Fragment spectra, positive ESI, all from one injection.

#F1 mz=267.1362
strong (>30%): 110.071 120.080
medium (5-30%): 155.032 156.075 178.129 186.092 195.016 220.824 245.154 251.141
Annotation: By mass alone: 110.071 C5H8N3+. Possible markers: 110.071 (histidine immonium). It comes off at 1.3 min.

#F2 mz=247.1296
strong (>30%): 86.097 [C5H12N+] 132.102 [C6H14NO2+] 187.108 [C8H15N2O3+ loss of C2H4O2] 201.122 [C9H17N2O3+ loss of CH2O2] 229.118 [C10H17N2O4+ loss of H2O] 247.128 [precursor]
medium (5-30%): 88.042 141.104 166.087 [C9H12NO2+ loss of CH7NO3] 212.094
Annotation: [M+H]+ of C10H18N2O5; a weak lead is aspartylleucine, CC(C)CC(NC(=O)C(N)CC(=O)O)C(=O)O or something close to it. Class: Carboxylic acids and derivatives. Confidence 0.60. It comes off at 1.6 min.
Candidates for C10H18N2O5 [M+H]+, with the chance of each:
aspartylleucine, CC(C)CC(NC(=O)C(N)CC(=O)O)C(=O)O: 60%
Asp-Ile, CCC(C)C(NC(=O)C(N)CC(=O)O)C(=O)O: 11%
something else: 29%

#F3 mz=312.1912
strong (>30%): 213.126 [C13H15N3+•] 312.194 [precursor]
medium (5-30%): 120.081 [C8H10N+] 136.078 169.134 [C9H17N2O+] 197.129 [C10H17N2O2+] 213.090 214.124 [C14H16NO+ loss of CH10N2O3] 239.027 310.167
Annotation: Likely Val-pro-pro, CC(C)C(N)C(=O)N1CCCC1C(=O)N1CCCC1C(=O)O or a close isomer (C15H25N3O4, [M+H]+). Confidence 0.82. It comes off at 2.0 min.
Candidates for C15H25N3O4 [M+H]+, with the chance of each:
Val-pro-pro, CC(C)C(N)C(=O)N1CCCC1C(=O)N1CCCC1C(=O)O: 82%
something else: 18%

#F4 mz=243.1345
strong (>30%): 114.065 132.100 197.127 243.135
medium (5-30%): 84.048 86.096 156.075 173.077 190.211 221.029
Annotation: Likely formula C11H18N2O4 ([M+H]+, ion C11H19N2O4+). It comes off at 1.6 min.

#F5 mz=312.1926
strong (>30%): 197.128 [C10H17N2O2+] 213.125 [C10H17N2O3+ loss of C5H9NO] 312.192 [precursor]
medium (5-30%): 116.069 136.077 169.133 [C9H17N2O+] 170.140 214.122 [C14H16NO+ loss of CH10N2O3] 289.073 310.170
Annotation: [M+H]+ of C15H25N3O4; a weak lead is Val-pro-pro, CC(C)C(N)C(=O)N1CCCC1C(=O)N1CCCC1C(=O)O or something close to it. Confidence 0.60. It comes off at 1.9 min.
Candidates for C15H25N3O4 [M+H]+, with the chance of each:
Val-pro-pro, CC(C)C(N)C(=O)N1CCCC1C(=O)N1CCCC1C(=O)O: 60%
Pro-Val-Pro, CC(C)C(NC(=O)C1CCCN1)C(=O)N1CCCC1C(=O)O: 4%
something else: 36%

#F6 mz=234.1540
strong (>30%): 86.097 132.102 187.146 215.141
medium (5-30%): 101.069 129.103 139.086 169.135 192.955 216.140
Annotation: By mass alone: 86.097 C5H12N+. Possible markers: 86.097 (leucine or isoleucine immonium). It comes off at 1.5 min.

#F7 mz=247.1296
strong (>30%): 86.095 87.056 [C3H7N2O+] 132.102 [C6H14NO2+] 141.103 [C7H13N2O+] 187.108 [C8H15N2O3+ loss of C2H4O2] 200.139 201.123 [C9H17N2O3+ loss of CH2O2] 212.092 [C10H14NO4+ loss of H2O + NH3] 229.118 [C10H17N2O4+ loss of H2O]
medium (5-30%): 166.087 [C9H12NO2+ loss of CH7NO3]
Annotation: [M+H]+ of C10H18N2O5; a weak lead is aspartylleucine, CC(C)CC(NC(=O)C(N)CC(=O)O)C(=O)O or something close to it. Class: Carboxylic acids and derivatives. Confidence 0.59. It comes off at 1.4 min.
Candidates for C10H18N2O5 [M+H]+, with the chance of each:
aspartylleucine, CC(C)CC(NC(=O)C(N)CC(=O)O)C(=O)O: 59%
Asp-Ile, CCC(C)C(NC(=O)C(N)CC(=O)O)C(=O)O: 11%
something else: 30%

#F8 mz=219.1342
strong (>30%): 132.102 [C6H14NO2+ loss of C3H5NO2] 173.128 [C8H17N2O2+ loss of CH2O2] 219.134 [precursor]
medium (5-30%): 86.097 [C5H12N+] 118.085 [C5H12NO2+] 133.105 155.006 174.134 201.122 217.156
Annotation: [M+H]+ of C9H18N2O4; a weak lead is Serylleucine, CC(C)CC(NC(=O)C(N)CO)C(=O)O or something close to it. A better scan would help confirm this. Confidence 0.59. It comes off at 1.1 min.
Candidates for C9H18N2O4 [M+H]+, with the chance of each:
Serylleucine, CC(C)CC(NC(=O)C(N)CO)C(=O)O: 39%
something else: 61%

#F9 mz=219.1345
strong (>30%): 132.101 [C6H14NO2+ loss of C3H5NO2] 173.126 219.133 [precursor]
medium (5-30%): 86.096 [C5H12N+] 128.106 [C7H14NO+ loss of C2H5NO3] 133.106 147.116 201.124 [C9H17N2O3+ loss of H2O] 202.145 203.115
Annotation: [M+H]+ of C9H18N2O4; a weak lead is Serylleucine, CC(C)CC(NC(=O)C(N)CO)C(=O)O or something close to it. Class: Carboxylic acids and derivatives. Confidence 0.68. It comes off at 1.1 min.
Candidates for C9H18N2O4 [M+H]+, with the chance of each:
Serylleucine, CC(C)CC(NC(=O)C(N)CO)C(=O)O: 68%
Ser-Ile, CCC(C)C(NC(=O)C(N)CO)C(=O)O: 5%
something else: 27%

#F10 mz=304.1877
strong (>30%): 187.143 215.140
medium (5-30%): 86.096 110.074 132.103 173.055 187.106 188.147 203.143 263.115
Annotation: By mass alone: 173.055 C6H9N2O4+, 86.096 C5H12N+. Possible markers: 86.096 (leucine or isoleucine immonium). It comes off at 1.9 min.

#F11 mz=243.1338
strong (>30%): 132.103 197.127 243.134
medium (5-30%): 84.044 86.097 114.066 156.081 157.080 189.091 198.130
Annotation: Likely formula C11H18N2O4 ([M+H]+, ion C11H19N2O4+). It comes off at 1.9 min.

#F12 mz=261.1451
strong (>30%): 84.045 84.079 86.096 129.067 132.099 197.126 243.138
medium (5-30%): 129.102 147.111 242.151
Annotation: Ion formula C11H21N2O5+; adduct and structure open. A better scan would help confirm this. It comes off at 1.4 min.

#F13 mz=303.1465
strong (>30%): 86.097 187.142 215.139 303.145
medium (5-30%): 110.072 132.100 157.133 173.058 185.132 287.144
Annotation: By mass alone: 86.097 C5H12N+. Possible markers: 86.097 (leucine or isoleucine immonium). It comes off at 2.0 min.

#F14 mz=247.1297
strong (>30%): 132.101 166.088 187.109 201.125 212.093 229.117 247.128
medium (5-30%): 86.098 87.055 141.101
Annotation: Best ion formula, uncertain: C10H19N2O5+. A better scan would help confirm this. It comes off at 1.4 min.

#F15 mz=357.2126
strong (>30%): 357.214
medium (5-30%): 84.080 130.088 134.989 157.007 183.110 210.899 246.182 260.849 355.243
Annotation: Best ion formula, uncertain: C16H29N4O5+. This spectrum alone may not be enough to confirm it. It comes off at 1.4 min.

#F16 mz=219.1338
strong (>30%): 86.097 [C5H12N+] 132.102 [C6H14NO2+ loss of C3H5NO2] 173.127 219.133 [precursor]
medium (5-30%): 87.102 133.103 172.141 174.130 201.121 202.123
Annotation: [M+H]+ of C9H18N2O4; a weak lead is Serylleucine, CC(C)CC(NC(=O)C(N)CO)C(=O)O or something close to it. Class: Carboxylic acids and derivatives. A better scan would help confirm this. Confidence 0.59. It comes off at 1.2 min.
Candidates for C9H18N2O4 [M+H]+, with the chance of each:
Serylleucine, CC(C)CC(NC(=O)C(N)CO)C(=O)O: 39%
something else: 61%

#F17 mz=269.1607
strong (>30%): 110.072 [C5H8N3+] 155.081 [C7H11N2O2+] 269.160 [precursor]
medium (5-30%): 111.073 127.084 173.096 [C10H11N3+•] 177.004 178.134 [C10H16N3+ loss of C2H5NO3] 223.157 [C11H19N4O+ loss of CH2O2] 251.150 [C12H19N4O2+ loss of H2O]
Annotation: Likely formula C12H20N4O3 ([M+H]+, ion C12H21N4O3+). Confidence 0.85. It comes off at 1.2 min.
Candidates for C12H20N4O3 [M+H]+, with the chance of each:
Histidinyl-Isoleucine, CCC(C)C(NC(=O)C(N)Cc1c[nH]cn1)C(=O)O: 6%
Histidinyl-Leucine, CC(C)CC(NC(=O)C(N)Cc1c[nH]cn1)C(=O)O: 6%
something else: 88%

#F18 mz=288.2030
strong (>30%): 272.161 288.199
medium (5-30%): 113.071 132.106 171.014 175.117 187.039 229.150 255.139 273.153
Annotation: By mass alone: 113.071 C5H9N2O+. It comes off at 1.9 min.

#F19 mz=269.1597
strong (>30%): 110.071 [C5H8N3+] 127.086 269.160 [precursor]
medium (5-30%): 116.072 120.081 [C8H10N+] 152.053 155.082 [C7H11N2O2+] 223.155 [C11H19N4O+ loss of CH2O2] 224.160 251.157
Annotation: [M+H]+ of C12H20N4O3; a weak lead is Histidinyl-Isoleucine, CCC(C)C(NC(=O)C(N)Cc1c[nH]cn1)C(=O)O or something close to it. Class: Carboxylic acids and derivatives. Confidence 0.51. It comes off at 1.2 min.
Candidates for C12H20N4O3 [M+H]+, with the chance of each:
Histidinyl-Leucine, CC(C)CC(NC(=O)C(N)Cc1c[nH]cn1)C(=O)O: 25%
Histidinyl-Isoleucine, CCC(C)C(NC(=O)C(N)Cc1c[nH]cn1)C(=O)O: 17%
something else: 58%

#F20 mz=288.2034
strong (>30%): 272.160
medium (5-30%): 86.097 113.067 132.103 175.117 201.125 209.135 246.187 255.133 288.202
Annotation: By mass alone: 86.097 C5H12N+. It comes off at 1.9 min.

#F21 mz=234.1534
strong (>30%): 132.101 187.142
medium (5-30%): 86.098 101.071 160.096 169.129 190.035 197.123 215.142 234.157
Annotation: Not annotated. It comes off at 1.4 min.

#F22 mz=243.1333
strong (>30%): 114.068
medium (5-30%): 84.043 86.096 [C5H12N+] 97.100 182.098 189.095 197.126 211.949 226.157 243.134 [precursor]
Annotation: Best ion formula, uncertain: C11H19N2O4+. Confidence 0.70. It comes off at 1.6 min.
Candidates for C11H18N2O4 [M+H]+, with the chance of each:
Pyroglutamylleucine, CC(C)CC(NC(=O)C1CCC(=O)N1)C(=O)O: 34%
PyroglutamylIsoleucine, CCC(C)C(NC(=O)C1CCC(=O)N1)C(=O)O: 4%
something else: 62%

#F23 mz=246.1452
strong (>30%): 132.103 [C6H14NO2+] 141.102 [C7H13N2O+] 166.087 [C9H12NO2+ loss of CH8N2O2] 187.108 [C8H15N2O3+ loss of C2H5NO] 201.125 212.090 229.117 [C10H17N2O4+ loss of NH3] 246.143 [precursor]
medium (5-30%): 86.097 [C5H12N+] 87.055 [C3H7N2O+]
Annotation: Likely formula C10H19N3O4 ([M+H]+, ion C10H20N3O4+). Confidence 0.97. It comes off at 1.3 min.

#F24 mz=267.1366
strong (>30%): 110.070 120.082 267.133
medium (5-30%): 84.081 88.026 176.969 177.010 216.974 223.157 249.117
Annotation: By mass alone: 120.082 C8H10N+, 84.081 C5H10N+. Possible markers: 120.082 (phenylalanine immonium). It comes off at 1.3 min.

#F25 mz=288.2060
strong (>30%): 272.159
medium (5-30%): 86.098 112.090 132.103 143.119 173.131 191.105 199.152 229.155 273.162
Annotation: By mass alone: 143.119 C7H15N2O+. It comes off at 1.9 min.

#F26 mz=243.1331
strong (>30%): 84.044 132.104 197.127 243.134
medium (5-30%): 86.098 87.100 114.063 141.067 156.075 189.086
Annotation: Ion formula C11H19N2O4+; adduct and structure open. A better scan would help confirm this. It comes off at 1.9 min.

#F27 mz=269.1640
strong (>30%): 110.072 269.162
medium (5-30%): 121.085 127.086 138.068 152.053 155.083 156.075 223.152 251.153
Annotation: Losses from the precursor: H2O to 251.153. It comes off at 1.2 min.

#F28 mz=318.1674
strong (>30%): 201.123 [C9H17N2O3+]
medium (5-30%): 86.097 [C5H12N+] 130.051 141.103 [C7H13N2O+] 156.098 173.131 200.137 205.083 [C7H13N2O5+] 229.115 318.163 [precursor]
Annotation: Best ion formula, uncertain: C13H24N3O6+. A better scan would help confirm this. Confidence 0.72. It comes off at 1.9 min.
Candidates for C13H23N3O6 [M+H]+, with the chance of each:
Leu-Asp-Ala, CC(C)CC(N)C(=O)NC(CC(=O)O)C(=O)NC(C)C(=O)O: 14%
Ile-Asp-Ala, CCC(C)C(N)C(=O)NC(CC(=O)O)C(=O)NC(C)C(=O)O: 5%
Leu-Ala-Asp, CC(C)CC(N)C(=O)NC(C)C(=O)NC(CC(=O)O)C(=O)O: 5%
Ile-Ala-Asp, CCC(C)C(N)C(=O)NC(C)C(=O)NC(CC(=O)O)C(=O)O: 4%
something else: 72%

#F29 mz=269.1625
strong (>30%): 110.071 [C5H8N3+] 127.088 155.081 [C7H11N2O2+] 269.160 [precursor]
medium (5-30%): 138.065 156.077 [C6H10N3O2+] 223.156 [C11H19N4O+ loss of CH2O2] 251.165
weak (<5%): 117.115 178.138
Annotation: Best ion formula, uncertain: C12H21N4O3+. A better scan would help confirm this. Confidence 0.65. It comes off at 1.4 min.
Candidates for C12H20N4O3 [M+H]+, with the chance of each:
Histidinyl-Leucine, CC(C)CC(NC(=O)C(N)Cc1c[nH]cn1)C(=O)O: 16%
Histidinyl-Isoleucine, CCC(C)C(NC(=O)C(N)Cc1c[nH]cn1)C(=O)O: 11%
something else: 73%

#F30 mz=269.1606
strong (>30%): 110.072 [C5H8N3+] 127.088 269.159 [precursor]
medium (5-30%): 96.090 111.076 120.081 [C8H10N+] 155.078 182.081 [C9H12NO3+ loss of C3H9N3] 213.121 251.150 [C12H19N4O2+ loss of H2O]
Annotation: Likely formula C12H20N4O3 ([M+H]+, ion C12H21N4O3+). Class: Carboxylic acids and derivatives. Confidence 0.82. It comes off at 1.1 min.
Candidates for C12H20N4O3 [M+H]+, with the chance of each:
Histidinyl-Leucine, CC(C)CC(NC(=O)C(N)Cc1c[nH]cn1)C(=O)O: 14%
Histidinyl-Isoleucine, CCC(C)C(NC(=O)C(N)Cc1c[nH]cn1)C(=O)O: 8%
something else: 78%

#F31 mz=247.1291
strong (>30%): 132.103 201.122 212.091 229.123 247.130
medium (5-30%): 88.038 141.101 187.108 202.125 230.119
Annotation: Best ion formula, uncertain: C10H19N2O5+. A better scan would help confirm this. It comes off at 1.6 min.

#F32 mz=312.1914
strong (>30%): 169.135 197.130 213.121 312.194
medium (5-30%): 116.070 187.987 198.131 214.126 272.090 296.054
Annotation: Best ion formula, uncertain: C15H26N3O4+. A better scan would help confirm this. It comes off at 2.0 min.

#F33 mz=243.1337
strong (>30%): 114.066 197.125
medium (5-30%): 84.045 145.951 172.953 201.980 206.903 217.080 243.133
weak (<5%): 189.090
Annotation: Best ion formula, uncertain: C11H19N2O4+. A better scan would help confirm this. It comes off at 1.5 min.

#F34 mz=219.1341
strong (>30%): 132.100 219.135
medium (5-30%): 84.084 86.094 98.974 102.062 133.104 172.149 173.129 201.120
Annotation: Ion formula C9H19N2O4+; adduct and structure open. A better scan would help confirm this. It comes off at 1.1 min.

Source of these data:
Source: Homo sapiens
MS platform: maXis
Study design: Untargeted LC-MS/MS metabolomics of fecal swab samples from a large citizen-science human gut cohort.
Material: feces
Clinical group: unhealthy (not otherwise specified)
Extract: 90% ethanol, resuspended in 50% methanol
Dataset: AmericanGut3K dataset
